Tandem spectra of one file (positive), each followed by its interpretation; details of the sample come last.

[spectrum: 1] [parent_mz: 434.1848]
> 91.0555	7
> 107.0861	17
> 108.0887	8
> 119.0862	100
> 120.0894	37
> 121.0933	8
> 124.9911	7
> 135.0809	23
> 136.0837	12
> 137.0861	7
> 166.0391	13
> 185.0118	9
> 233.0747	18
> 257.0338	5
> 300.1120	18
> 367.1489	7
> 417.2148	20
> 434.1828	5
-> Fragments with one fitting formula: 119.0862 C9H11+, 107.0861 C8H11+. Eluted at 6.0 min.

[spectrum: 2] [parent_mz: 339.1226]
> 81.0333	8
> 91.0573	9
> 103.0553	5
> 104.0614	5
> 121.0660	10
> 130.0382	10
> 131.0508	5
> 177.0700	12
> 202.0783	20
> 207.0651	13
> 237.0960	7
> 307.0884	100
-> Ion formula probably C20H19O5+. May be an in-source fragment. Some main peaks are unassigned, so the spectrum may be mixed. Eluted at 5.7 min.

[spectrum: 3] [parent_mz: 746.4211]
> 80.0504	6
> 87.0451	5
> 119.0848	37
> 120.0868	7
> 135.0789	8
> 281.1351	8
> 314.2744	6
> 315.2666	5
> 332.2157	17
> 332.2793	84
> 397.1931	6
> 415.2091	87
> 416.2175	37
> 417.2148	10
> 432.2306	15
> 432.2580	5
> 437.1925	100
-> Fragments with one fitting formula: 87.0451 C4H7O2+, 80.0504 C5H6N+. Eluted at 6.0 min.

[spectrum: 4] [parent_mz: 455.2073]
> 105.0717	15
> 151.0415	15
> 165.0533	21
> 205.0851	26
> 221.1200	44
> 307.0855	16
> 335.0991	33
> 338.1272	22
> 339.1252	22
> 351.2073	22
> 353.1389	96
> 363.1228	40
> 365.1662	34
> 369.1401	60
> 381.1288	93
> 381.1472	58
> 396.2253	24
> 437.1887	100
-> Ion formula probably C26H31O7+. This scan alone may not settle the call. Some main peaks are unassigned, so the spectrum may be mixed. Eluted at 5.9 min.

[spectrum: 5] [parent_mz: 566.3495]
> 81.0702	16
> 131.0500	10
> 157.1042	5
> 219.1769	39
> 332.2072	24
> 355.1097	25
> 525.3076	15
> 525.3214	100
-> Fragments with one fitting formula: 81.0702 C6H9+. Candidate ion formulas, none certain: C31H52NO6S+ (score 0.22, explains 100%). Eluted at 5.6 min.

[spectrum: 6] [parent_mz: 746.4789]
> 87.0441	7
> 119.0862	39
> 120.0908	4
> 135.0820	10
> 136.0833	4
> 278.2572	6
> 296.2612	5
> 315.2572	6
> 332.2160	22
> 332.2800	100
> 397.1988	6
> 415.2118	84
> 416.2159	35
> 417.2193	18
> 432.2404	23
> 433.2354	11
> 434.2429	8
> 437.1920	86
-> Fragments with one fitting formula: 119.0862 C9H11+, 87.0441 C4H7O2+. Eluted at 6.1 min.

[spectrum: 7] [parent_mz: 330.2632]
> 79.0556	14 <C6H7+>
> 91.0563	33
> 93.0719	10
> 103.0567	15
> 105.0708	89 <C8H9+>
> 107.0498	68 <C7H7O+>
> 109.1026	10 <C8H13+>
> 121.0653	27 <C8H9O+>
> 133.0656	100 <C9H9O+ (C9H27NO3 lost)>
> 145.0649	14 <C10H9O+ (C8H27NO3 lost)>
> 147.0796	13 <C10H11O+ (C8H25NO3 lost)>
> 155.1070	10 <C9H15O2+ (C9H21NO2 lost)>
> 159.0798	19 <C11H11O+ (C7H25NO3 lost)>
> 163.0756	81 <C10H11O2+ (C8H25NO2 lost)>
> 172.1303	12
> 177.0918	17 <C11H13O2+ (C7H23NO2 lost)>
> 189.0912	36
> 277.2161	12 <C18H29O2+ (2 H2O + NH3 lost)>
-> Ion formula probably C18H36NO4+. Confidence 0.77. Eluted at 5.6 min.

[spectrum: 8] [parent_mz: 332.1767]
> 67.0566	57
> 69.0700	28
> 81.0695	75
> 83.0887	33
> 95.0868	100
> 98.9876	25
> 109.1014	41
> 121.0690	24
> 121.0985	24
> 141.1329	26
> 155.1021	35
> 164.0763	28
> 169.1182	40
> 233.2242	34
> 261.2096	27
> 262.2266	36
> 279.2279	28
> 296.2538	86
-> Ion formula probably C19H24NO4+. The selected precursor is its M+2 isotope peak. Eluted at 5.7 min.

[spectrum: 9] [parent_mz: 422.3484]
> 45.0366	1
> 72.0822	2 <C4H10N+>
> 89.0609	1
> 107.0488	2 <C7H7O+>
> 132.1012	4 <C6H14NO2+>
> 133.0651	2 <C9H9O+>
> 147.0820	2 <C10H11O+>
> 148.0959	1 <C6H14NO3+>
> 176.1286	5 <C8H18NO3+>
> 181.0849	3 <C10H13O3+>
> 212.2355	1
> 226.2506	1
> 254.1588	1 <C10H24NO6+ (C12H24 lost)>
> 286.2723	17 <C17H36NO2+ (C5H12O4 lost)>
> 298.2879	1
> 330.3022	18 <C19H40NO3+ (C3H8O3 lost)>
> 404.3341	4 <C22H46NO5+ (H2O lost)>
> 422.3467	100 <precursor>
-> Ion C22H48NO6+, likely [M]+ of C22H48NO6; structure open. Confidence 0.80. Eluted at 5.8 min.
Possible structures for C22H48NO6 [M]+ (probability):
CCCCCCCCCCCC[N+](CCOCCO)(CC(O)CO)CC(O)CO (in silico), p=0.09
CCCCCCCCCCCC[N+](CCOCO)(CCOCO)CCOCCO (in silico), p=0.03
something else, p=0.88

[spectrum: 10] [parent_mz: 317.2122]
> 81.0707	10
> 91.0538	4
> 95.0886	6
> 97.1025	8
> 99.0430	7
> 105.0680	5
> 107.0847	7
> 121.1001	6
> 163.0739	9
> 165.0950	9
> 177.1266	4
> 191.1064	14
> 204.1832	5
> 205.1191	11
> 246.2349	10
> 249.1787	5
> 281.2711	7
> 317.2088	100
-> Ion formula probably C20H29O3+. Eluted at 6.1 min.

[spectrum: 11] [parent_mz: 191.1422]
> 77.0397	34 <C6H5+ (C7H14O lost)>
> 79.0547	5 <C6H7+ (C7H12O lost)>
> 84.9623	6
> 88.9928	4
> 91.0544	11 <C7H7+ (C6H12O lost)>
> 93.0719	11
> 103.0542	11 <C8H7+ (C5H12O lost)>
> 107.0496	100 <C7H7O+ (C6H12 lost)>
> 121.0646	29 <C8H9O+ (C5H10 lost)>
> 135.0798	21 <C9H11O+ (C4H8 lost)>
> 149.0956	9 <C10H13O+ (C3H6 lost)>
-> Ion C13H19O+, likely [M+H]+ of C13H18O; structure open. Confidence 0.85. Eluted at 5.8 min.

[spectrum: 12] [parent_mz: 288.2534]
> 44.0520	4
> 69.0684	7
> 86.0606	14 <C4H8NO+>
> 88.0744	6 <C4H10NO+>
> 98.0597	13 <C5H8NO+ (C11H26O2 lost)>
> 102.0541	30 <C4H8NO2+ (C12H26O lost)>
> 116.0694	100 <C5H10NO2+ (C11H24O lost)>
> 168.1704	6
> 210.2256	40
> 242.2430	10
> 288.2510	94 <precursor>
-> [M+H]+ of C16H33NO3; a weak lead is 2-(dodecylamino)-3-hydroxybutanoic acid, CCCCCCCCCCCCNC(C(=O)O)C(C)O or something close to it. Confidence 0.57. Eluted at 5.9 min.
Possible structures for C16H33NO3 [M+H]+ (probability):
2-(dodecylamino)-3-hydroxybutanoic acid, CCCCCCCCCCCCNC(C(=O)O)C(C)O, p=0.57
something else, p=0.43

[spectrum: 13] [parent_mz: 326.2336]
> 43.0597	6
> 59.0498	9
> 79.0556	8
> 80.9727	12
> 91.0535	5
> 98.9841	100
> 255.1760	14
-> Ion formula probably C18H32NO4+. This scan alone may not settle the call. Some main peaks are unassigned, so the spectrum may be mixed. Eluted at 5.6 min.

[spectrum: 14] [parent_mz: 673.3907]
> 72.0821	9 <C4H10N+>
> 133.0651	4 <C9H9O+>
> 199.1535	21
> 290.2618	19 <C18H32N3+>
> 290.2748	30
> 312.2315	49 <C21H30NO+>
> 364.2498	19
> 416.2110	36 <C17H30N5O7+>
> 437.1902	8 <C21H29N2O8+>
> 437.2089	29 <C25H29N2O5+>
> 438.1845	16 <C20H28N3O8+>
> 655.3743	100
-> Ion formula probably C34H53N6O8+. This scan alone may not settle the call. Confidence 0.72. Eluted at 6.0 min.

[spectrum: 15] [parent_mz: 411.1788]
> 102.1259	8
> 105.0734	18
> 107.0454	8 <C5H8NaO+>
> 217.0825	100 <C11H14NaO3+ (C11H14O3 lost)>
-> Ion formula probably C22H28NaO6+. Confidence 0.62. Eluted at 5.9 min.

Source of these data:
Source given for the study: unidentified soil organisms
Instrument: TripleTOF 5600
Sample: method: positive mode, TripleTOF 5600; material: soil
Project: Nitrogen deposition soil samples
